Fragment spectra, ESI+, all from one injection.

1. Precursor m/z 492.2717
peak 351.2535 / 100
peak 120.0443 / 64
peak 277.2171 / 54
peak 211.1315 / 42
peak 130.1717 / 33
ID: Tentative composition C23H43NO8P+. Observed at 1.1 min. Energy setting: 30.
Peak formulas, by exact mass: m/z 211.1315 C12H19O3+; m/z 120.0443 C7H6NO+

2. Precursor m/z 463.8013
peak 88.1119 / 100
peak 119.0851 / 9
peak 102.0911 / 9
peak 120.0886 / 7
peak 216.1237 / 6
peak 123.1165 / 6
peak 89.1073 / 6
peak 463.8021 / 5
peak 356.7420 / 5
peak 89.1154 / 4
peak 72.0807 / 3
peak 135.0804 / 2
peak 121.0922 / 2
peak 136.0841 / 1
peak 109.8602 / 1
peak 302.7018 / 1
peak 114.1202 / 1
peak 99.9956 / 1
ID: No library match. Formula: undetermined. By mass alone: 123.1165 C9H15+, 119.0851 C9H11+, 102.0911 C5H12NO+, 89.1073 C4H13N2+, 88.1119 C5H14N+. The spectrum may be mixed. Observed at 1.1 min. Energy setting: 30.

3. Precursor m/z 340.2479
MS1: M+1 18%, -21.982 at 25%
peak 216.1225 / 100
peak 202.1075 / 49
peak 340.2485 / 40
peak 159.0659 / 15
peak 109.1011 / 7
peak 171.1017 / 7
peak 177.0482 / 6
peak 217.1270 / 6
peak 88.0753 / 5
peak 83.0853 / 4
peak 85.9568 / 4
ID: Composition C19H34NO4+; not identified further. This scan alone may not settle the call. Observed at 1.1 min. Energy setting: 30.
Peak formulas, by exact mass: m/z 340.2485 C19H34NO4+ precursor; m/z 216.1225 C10H18NO4+; m/z 202.1075 C9H16NO4+; m/z 171.1017 C9H15O3+; m/z 109.1011 C8H13+; m/z 88.0753 C4H10NO+; m/z 83.0853 C6H11+

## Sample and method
Organism or sample type: Caenorhabditis elegans
Acquired on: Thermo Orbitrap ID-X Tribrid
Run details: time: day 1 adult; method: positive mode lipidomics, C18; material: whole worms (day 1 adults); genotype: wild type; medium: NGM plates with OP50, 51 mM NaCl; chromatography: Reversed phase; Thermo Accucore Vanquish C18+ UHPLC (100 x 2.1mm, 1.5um)
Data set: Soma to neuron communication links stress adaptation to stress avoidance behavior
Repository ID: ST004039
